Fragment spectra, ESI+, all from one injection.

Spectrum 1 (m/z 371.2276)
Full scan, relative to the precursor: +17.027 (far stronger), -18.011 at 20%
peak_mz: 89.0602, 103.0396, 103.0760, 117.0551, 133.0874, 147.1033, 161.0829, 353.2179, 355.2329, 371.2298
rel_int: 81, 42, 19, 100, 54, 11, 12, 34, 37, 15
ion: C4H9O2+, C4H7O3+, C5H11O2+, C5H9O3+, C6H13O3+, C7H15O3+, C7H13O4+, C16H33O8+ (H2O lost), -, precursor
Result: Tentatively Octaethylene glycol, OCCOCCOCCOCCOCCOCCOCCOCCO or a related isomer (C16H34O9, [M+H]+). (p = 0.67). Retention time: 2.6 min. Energy setting: 20.
Chance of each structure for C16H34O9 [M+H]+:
  36% Octaethylene glycol, OCCOCCOCCOCCOCCOCCOCCOCCO
  64% something else

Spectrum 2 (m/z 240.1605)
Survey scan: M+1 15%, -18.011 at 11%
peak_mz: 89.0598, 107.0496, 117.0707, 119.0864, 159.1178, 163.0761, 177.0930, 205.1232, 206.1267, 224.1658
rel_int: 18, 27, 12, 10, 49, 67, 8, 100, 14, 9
ion: -, C7H7O+ (C6H15NO2 lost), C9H9+ (C4H13NO3 lost), C9H11+ (C4H11NO3 lost), C12H15+ (CH7NO3 lost), C10H11O2+ from *Cc1ccc(C(C)C(=O)O)cc1, C11H13O2+ (C2H9NO lost), C13H17O2+ (H2O + NH3 lost), -, -
Result: Likely 2-Hydroxyibuprofen, CC(C(=O)O)c1ccc(CC(C)(C)O)cc1 (C13H18O3, [M+NH4]+). Likely class: Phenylpropanoic acids. (p = 0.80). Retention time: 2.7 min. Energy setting: 20.
Chance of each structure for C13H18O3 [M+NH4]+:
  80% 2-Hydroxyibuprofen, CC(C(=O)O)c1ccc(CC(C)(C)O)cc1
  20% something else

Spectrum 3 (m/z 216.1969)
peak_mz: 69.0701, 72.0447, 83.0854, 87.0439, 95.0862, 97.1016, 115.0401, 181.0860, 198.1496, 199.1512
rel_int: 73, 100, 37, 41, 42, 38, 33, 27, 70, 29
ion: C5H9+ (C7H17NO2 lost), C3H6NO+ (C9H20O lost), C6H11+ (C6H15NO2 lost), C4H7O2+ (C8H19N lost), C7H11+ (C5H15NO2 lost), C7H13+ (C5H13NO2 lost), -, -, -, -
Result: Tentative composition C12H26NO2+. (p = 0.66) The spectrum may be mixed. Retention time: 2.7 min. Energy setting: 20.

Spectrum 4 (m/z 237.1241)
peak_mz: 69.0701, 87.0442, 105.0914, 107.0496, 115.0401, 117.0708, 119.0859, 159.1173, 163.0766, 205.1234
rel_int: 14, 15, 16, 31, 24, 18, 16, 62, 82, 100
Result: Fragments with one fitting formula: 105.0914 C5H13O2+, 87.0442 C4H7O2+, 69.0701 C5H9+. Retention time: 2.7 min. Energy setting: 20.

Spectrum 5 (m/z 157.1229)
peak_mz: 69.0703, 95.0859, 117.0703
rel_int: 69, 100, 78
ion: C5H9+ (C4H8O2 lost), C7H11+ (C2H6O2 lost), -
Result: The ion is C9H17O2+. (p = 0.95) The spectrum may be mixed. Retention time: 2.8 min. Energy setting: 20.
Chance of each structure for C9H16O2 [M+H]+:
  9% 2-(2-methylpropyl)oxan-3-one, CC(C)CC1OCCCC1=O
  4% 2-(5,6-dimethyloxan-2-yl)acetaldehyde, CC1CCC(CC=O)OC1C
  4% Prenyl isobutyrate, CC(C)=CCOC(=O)C(C)C
  4% 7-methyl-1,4-dioxaspiro[4.5]decane, CC1CCCC2(C1)OCCO2
  79% something else

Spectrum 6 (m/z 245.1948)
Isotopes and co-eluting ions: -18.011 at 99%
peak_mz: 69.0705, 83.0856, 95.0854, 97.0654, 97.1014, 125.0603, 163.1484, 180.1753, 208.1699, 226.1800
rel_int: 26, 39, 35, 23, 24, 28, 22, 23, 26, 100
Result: C13H26NO3+; most likely C13H25NO3 as [M+H]+. No structure assigned. The selected precursor is its M+1 isotope peak. (p = 0.82). Retention time: 2.8 min. Energy setting: 20.

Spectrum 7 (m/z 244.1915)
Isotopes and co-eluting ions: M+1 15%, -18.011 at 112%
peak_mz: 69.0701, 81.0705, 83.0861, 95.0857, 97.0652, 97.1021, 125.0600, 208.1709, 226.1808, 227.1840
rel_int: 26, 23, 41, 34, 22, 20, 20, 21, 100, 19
ion: C5H9+ (C8H17NO3 lost), C6H9+ (C7H17NO3 lost), C6H11+ (C7H15NO3 lost), C7H11+ (C6H15NO3 lost), C6H9O+ (C7H17NO2 lost), C7H13+ (C6H13NO3 lost), C7H9O2+ (C6H17NO lost), C13H22NO+ (2 H2O lost), C13H24NO2+ (H2O lost), -
Result: C13H26NO3+; most likely C13H25NO3 as [M+H]+. No structure assigned. A better scan would help confirm this. (p = 0.76). Retention time: 2.8 min. Energy setting: 20.

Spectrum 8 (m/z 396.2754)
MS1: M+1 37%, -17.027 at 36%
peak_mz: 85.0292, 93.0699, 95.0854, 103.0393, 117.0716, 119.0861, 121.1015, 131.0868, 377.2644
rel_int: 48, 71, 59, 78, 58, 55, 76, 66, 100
ion: C4H5O2+, C7H9+, C7H11+, C4H7O3+, C9H9+, C9H11+, C9H13+, C10H11+, -
Result: Tentative composition C22H38NO5+. (p = 0.62). Retention time: 2.9 min. Energy setting: 20.

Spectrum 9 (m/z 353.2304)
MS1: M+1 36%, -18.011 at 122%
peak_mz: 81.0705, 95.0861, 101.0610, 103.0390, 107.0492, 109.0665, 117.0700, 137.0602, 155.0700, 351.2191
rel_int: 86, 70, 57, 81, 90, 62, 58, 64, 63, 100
ion: C6H9+, C7H11+, C5H9O2+, C4H7O3+, C7H7O+, C7H9O+, C9H9+, C8H9O2+, C8H11O3+ (C12H22O2 lost), -
Result: Tentative composition C20H33O5+. A better scan would help confirm this. (p = 0.70). Retention time: 2.9 min. Energy setting: 20.

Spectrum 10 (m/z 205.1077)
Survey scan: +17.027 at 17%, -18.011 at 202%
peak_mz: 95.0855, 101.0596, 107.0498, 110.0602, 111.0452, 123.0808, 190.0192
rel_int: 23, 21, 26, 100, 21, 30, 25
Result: Tentative composition C9H17O5+. A better scan would help confirm this. Some main peaks are unassigned, so the spectrum may be mixed. Retention time: 2.9 min. Energy setting: 20.

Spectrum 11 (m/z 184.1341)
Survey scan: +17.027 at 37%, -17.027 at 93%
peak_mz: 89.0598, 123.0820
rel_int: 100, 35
ion: -, C8H11O+ (C2H7NO lost)
Result: Tentative composition C10H18NO2+. (p = 0.72). Retention time: 3.0 min. Energy setting: 20.

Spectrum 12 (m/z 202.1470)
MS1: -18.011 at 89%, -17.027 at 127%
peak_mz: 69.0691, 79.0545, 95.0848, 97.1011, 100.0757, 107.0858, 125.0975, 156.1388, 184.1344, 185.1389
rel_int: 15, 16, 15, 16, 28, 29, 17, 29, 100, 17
ion: C5H9+ (C5H11NO3 lost), C6H7+ (C4H13NO3 lost), C7H11+ (C3H9NO3 lost), C7H13+ (C3H7NO3 lost), C5H10NO+ (C5H10O2 lost), C8H11+ (C2H9NO3 lost), C8H13O+ (C2H7NO2 lost), C9H18NO+ (CH2O2 lost), C10H18NO2+ (H2O lost), -
Result: Tentatively 9-(methylamino)-9-oxononanoic acid, CNC(=O)CCCCCCCC(=O)O (C10H19NO3, [M+H]+). Likely class: Fatty Acyls. (p = 0.69). Retention time: 3.0 min. Energy setting: 20.
Chance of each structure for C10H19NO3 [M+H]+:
  69% 9-(methylamino)-9-oxononanoic acid, CNC(=O)CCCCCCCC(=O)O
  31% something else

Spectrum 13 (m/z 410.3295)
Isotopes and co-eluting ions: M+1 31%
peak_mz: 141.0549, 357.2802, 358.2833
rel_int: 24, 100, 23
ion: C7H9O3+, C24H37O2+ (2 H2O + NH3 lost), -
Result: Tentative composition C24H44NO4+. (p = 0.51). Retention time: 3.0 min. Energy setting: 20.
Chance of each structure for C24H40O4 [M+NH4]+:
  27% Hyodeoxycholic acid, CC(CCC(=O)O)C1CCC2C3CC(O)C4CC(O)CCC4(C)C3CCC12C
  73% something else

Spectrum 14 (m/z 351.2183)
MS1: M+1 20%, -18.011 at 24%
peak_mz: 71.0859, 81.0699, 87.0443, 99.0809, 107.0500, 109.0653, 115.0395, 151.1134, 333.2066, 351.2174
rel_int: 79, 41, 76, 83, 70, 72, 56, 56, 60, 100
ion: C5H11+, C6H9+, C4H7O2+, C6H11O+, C7H7O+, C7H9O+, C5H7O3+, C10H15O+, C20H29O4+ (H2O lost), precursor
Result: C20H31O5+; most likely C20H30O5 as [M+H]+. No structure assigned. (p = 0.80). Retention time: 3.0 min. Energy setting: 20.

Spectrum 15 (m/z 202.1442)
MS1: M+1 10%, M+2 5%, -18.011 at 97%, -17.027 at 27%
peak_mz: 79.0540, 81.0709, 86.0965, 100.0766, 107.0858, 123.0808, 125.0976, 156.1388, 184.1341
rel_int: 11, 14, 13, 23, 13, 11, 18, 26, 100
ion: C6H7+ (C4H13NO3 lost), C6H9+ (C4H11NO3 lost), C5H12N+ (C5H8O3 lost), C5H10NO+ (C5H10O2 lost), C8H11+ (C2H9NO3 lost), C8H11O+ (C2H9NO2 lost), C8H13O+ (C2H7NO2 lost), C9H18NO+ (CH2O2 lost), C10H18NO2+ (H2O lost)
Result: Tentatively 9-(methylamino)-9-oxononanoic acid, CNC(=O)CCCCCCCC(=O)O (C10H19NO3, [M+H]+). Likely class: Fatty Acyls. (p = 0.69). Retention time: 3.0 min. Energy setting: 20.
Chance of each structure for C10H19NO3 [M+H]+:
  69% 9-(methylamino)-9-oxononanoic acid, CNC(=O)CCCCCCCC(=O)O
  31% something else

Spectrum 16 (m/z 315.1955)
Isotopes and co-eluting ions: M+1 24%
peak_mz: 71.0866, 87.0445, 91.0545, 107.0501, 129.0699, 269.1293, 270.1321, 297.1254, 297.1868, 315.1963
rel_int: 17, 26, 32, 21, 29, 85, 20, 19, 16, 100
ion: C5H11+, C4H7O2+, C7H7+, C7H7O+, C10H9+ (C10H18O3 lost), -, -, -, C20H25O2+ (H2O lost), precursor
Result: Tentative composition C20H27O3+. A better scan would help confirm this. (p = 0.79). Retention time: 3.0 min. Energy setting: 20.
Chance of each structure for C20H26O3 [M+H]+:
  8% C#CC1(O)CCC2C3CC(O)C4=CC(=O)CCC4C3CCC21C
  8% C#CC1(O)CCC2C3CCC4=CC(=O)CCC4(O)C3CCC21C
  5% 15-deoxyprostaglandin J3, CCC=CCC=CC=C1C(=O)C=CC1CC=CCCCC(=O)O
  79% something else

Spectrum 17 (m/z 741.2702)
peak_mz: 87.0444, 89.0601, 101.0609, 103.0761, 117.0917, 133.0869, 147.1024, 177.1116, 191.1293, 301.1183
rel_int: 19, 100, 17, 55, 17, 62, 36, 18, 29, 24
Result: Fragments with one fitting formula: 89.0601 C4H9O2+, 87.0444 C4H7O2+. Commonly read as 89.0601 (polyethylene glycol unit), though other structures fit. The spectrum may be mixed. Retention time: 3.0 min. Energy setting: 20.

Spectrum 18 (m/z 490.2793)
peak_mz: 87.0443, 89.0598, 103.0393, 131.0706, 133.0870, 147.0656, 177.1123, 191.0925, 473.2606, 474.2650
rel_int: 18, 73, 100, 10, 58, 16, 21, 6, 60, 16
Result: Fragments with one fitting formula: 89.0598 C4H9O2+, 87.0443 C4H7O2+. Commonly read as 89.0598 (polyethylene glycol unit), though other structures fit. Retention time: 3.1 min. Energy setting: 20.

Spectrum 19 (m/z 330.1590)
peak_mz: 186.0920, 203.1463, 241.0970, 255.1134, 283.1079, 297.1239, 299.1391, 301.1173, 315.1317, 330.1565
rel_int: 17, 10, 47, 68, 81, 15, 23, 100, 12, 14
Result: Not annotated. Retention time: 3.1 min. Energy setting: 20.

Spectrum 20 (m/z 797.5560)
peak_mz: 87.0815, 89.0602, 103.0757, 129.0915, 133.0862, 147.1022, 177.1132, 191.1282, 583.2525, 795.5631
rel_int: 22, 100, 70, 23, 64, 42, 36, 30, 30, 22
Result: Fragments with one fitting formula: 89.0602 C4H9O2+. Commonly read as 89.0602 (polyethylene glycol unit), though other structures fit. The spectrum may be mixed. Retention time: 3.1 min. Energy setting: 20.

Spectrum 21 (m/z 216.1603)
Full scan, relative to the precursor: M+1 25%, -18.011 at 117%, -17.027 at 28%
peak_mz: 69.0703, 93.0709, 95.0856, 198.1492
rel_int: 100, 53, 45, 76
ion: C5H9+ (C6H13NO3 lost), C7H9+ (C4H13NO3 lost), C7H11+ (C4H11NO3 lost), C11H20NO2+ (H2O lost)
Result: C11H22NO3+; most likely C11H21NO3 as [M+H]+. No structure assigned. (p = 0.71). Retention time: 3.1 min. Energy setting: 20.

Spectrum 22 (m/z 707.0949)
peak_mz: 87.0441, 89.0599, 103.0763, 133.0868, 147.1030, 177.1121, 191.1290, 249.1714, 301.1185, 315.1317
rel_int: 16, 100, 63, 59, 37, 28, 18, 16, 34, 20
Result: Fragments with one fitting formula: 89.0599 C4H9O2+, 87.0441 C4H7O2+. Commonly read as 89.0599 (polyethylene glycol unit), though other structures fit. The spectrum may be mixed. Retention time: 3.1 min. Energy setting: 20.

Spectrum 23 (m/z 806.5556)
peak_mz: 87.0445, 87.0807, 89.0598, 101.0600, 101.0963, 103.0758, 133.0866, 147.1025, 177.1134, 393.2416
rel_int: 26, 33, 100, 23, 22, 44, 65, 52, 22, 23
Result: Fragments with one fitting formula: 89.0598 C4H9O2+, 87.0445 C4H7O2+. Commonly read as 89.0598 (polyethylene glycol unit), though other structures fit. The spectrum may be mixed. Retention time: 3.1 min. Energy setting: 20.

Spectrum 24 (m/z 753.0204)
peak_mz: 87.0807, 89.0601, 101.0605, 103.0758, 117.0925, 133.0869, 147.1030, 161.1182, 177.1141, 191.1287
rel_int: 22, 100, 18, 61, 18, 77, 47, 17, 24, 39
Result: Fragments with one fitting formula: 89.0601 C4H9O2+. Commonly read as 89.0601 (polyethylene glycol unit), though other structures fit. The spectrum may be mixed. Retention time: 3.1 min. Energy setting: 20.

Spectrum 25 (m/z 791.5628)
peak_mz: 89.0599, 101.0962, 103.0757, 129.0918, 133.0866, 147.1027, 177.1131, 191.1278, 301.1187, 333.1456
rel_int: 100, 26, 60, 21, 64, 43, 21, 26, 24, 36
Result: Fragments with one fitting formula: 89.0599 C4H9O2+. Commonly read as 89.0599 (polyethylene glycol unit), though other structures fit. The spectrum may be mixed. Retention time: 3.1 min. Energy setting: 20.

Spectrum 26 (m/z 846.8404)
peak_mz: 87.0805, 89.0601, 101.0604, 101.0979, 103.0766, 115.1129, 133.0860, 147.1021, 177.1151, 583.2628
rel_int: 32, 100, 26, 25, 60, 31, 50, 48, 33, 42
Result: Fragments with one fitting formula: 101.0979 C6H13O+, 89.0601 C4H9O2+. Commonly read as 89.0601 (polyethylene glycol unit), though other structures fit. The spectrum may be mixed. Retention time: 3.2 min. Energy setting: 20.

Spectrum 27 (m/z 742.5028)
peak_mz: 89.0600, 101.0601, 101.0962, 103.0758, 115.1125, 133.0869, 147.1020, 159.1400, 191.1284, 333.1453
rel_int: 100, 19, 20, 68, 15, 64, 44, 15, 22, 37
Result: Ranked ion formulas (unconfirmed): C40H73NO9P+ (score 0.31, explains 100%). Fragments with one fitting formula: 159.1400 C9H19O2+, 89.0600 C4H9O2+. Commonly read as 89.0600 (polyethylene glycol unit), though other structures fit. The spectrum may be mixed. Retention time: 3.2 min. Energy setting: 20.

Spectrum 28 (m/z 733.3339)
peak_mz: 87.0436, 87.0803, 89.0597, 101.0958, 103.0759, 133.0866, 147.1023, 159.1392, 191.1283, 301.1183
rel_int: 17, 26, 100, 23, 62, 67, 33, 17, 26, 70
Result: Fragments with one fitting formula: 89.0597 C4H9O2+, 87.0436 C4H7O2+. Commonly read as 89.0597 (polyethylene glycol unit), though other structures fit. Retention time: 3.2 min. Energy setting: 20.

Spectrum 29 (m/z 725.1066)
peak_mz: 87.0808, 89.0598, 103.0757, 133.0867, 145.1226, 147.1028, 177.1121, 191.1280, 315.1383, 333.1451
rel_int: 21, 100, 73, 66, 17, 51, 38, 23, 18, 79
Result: Fragments with one fitting formula: 89.0598 C4H9O2+. Commonly read as 89.0598 (polyethylene glycol unit), though other structures fit. The spectrum may be mixed. Retention time: 3.2 min. Energy setting: 20.

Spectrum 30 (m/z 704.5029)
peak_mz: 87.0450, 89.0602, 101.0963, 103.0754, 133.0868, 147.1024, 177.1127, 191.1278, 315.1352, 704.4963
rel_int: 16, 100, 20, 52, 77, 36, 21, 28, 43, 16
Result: Fragments with one fitting formula: 89.0602 C4H9O2+, 87.0450 C4H7O2+. Commonly read as 89.0602 (polyethylene glycol unit), though other structures fit. The spectrum may be mixed. Retention time: 3.2 min. Energy setting: 20.

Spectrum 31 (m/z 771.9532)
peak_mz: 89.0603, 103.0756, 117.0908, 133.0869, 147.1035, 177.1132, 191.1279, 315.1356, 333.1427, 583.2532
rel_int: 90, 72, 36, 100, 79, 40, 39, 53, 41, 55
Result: Fragments with one fitting formula: 89.0603 C4H9O2+. Commonly read as 89.0603 (polyethylene glycol unit), though other structures fit. The spectrum may be mixed. Retention time: 3.2 min. Energy setting: 20.

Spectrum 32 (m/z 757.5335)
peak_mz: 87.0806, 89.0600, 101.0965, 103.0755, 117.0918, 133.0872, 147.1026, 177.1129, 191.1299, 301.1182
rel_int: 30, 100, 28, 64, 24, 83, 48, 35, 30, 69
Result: Fragments with one fitting formula: 89.0600 C4H9O2+. Commonly read as 89.0600 (polyethylene glycol unit), though other structures fit. The spectrum may be mixed. Retention time: 3.2 min. Energy setting: 20.

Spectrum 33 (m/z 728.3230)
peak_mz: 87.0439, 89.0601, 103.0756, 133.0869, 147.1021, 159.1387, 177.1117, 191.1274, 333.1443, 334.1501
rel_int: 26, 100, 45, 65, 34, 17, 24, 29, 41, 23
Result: Fragments with one fitting formula: 89.0601 C4H9O2+, 87.0439 C4H7O2+. Commonly read as 89.0601 (polyethylene glycol unit), though other structures fit. The spectrum may be mixed. Retention time: 3.2 min. Energy setting: 20.

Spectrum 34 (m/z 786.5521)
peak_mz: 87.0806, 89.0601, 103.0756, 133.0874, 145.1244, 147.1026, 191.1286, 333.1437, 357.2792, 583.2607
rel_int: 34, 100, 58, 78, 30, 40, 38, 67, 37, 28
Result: Fragments with one fitting formula: 145.1244 C8H17O2+, 89.0601 C4H9O2+. Commonly read as 89.0601 (polyethylene glycol unit), though other structures fit. The spectrum may be mixed. Retention time: 3.2 min. Energy setting: 20.

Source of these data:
Sample origin: Homo sapiens
Instrument: Bruker Impact II QqTOF
Preparation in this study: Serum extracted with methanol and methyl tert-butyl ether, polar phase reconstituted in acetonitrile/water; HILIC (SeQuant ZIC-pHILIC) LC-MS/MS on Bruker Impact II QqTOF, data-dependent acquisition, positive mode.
Sample: method: HILIC; SeQuant ZIC-pHILIC Column; Bruker Impact II QqTOF; material: serum; clinical group: compensated NAFLD-related cirrhosis; chromatography: HILIC; SeQuant ZIC-pHILIC Column
Title: Cirrhosis-related metabolomics study
Accession: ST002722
